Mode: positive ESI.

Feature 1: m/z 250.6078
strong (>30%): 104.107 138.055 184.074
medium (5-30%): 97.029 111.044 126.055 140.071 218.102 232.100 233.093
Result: Formula: undetermined. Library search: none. Retention time: 1.0 min.

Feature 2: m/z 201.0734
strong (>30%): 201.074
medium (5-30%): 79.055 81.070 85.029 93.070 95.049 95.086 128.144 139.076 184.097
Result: Formula: undetermined. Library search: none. Retention time: 1.0 min.

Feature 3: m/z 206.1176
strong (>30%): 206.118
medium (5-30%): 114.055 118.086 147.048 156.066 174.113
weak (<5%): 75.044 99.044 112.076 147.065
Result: Ion formula probably C12H16NO2+. (p = 0.81). Retention time: 1.0 min.
Assigned peaks: 75.044 C3H7O2+; 99.044 C5H7O2+; 112.076 C6H10NO+ loss of C6H6O; 114.055 C5H8NO2+ loss of C7H8; 118.086 C5H12NO2+ loss of C7H4; 206.118 precursor

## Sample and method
Source given for the study: Ocean Environmental Samples
Acquired on: Q Exactive
Method: Q Exactive
Project: 220420 EcoHABMBARI0421 EnvMetabOrbi
Accession: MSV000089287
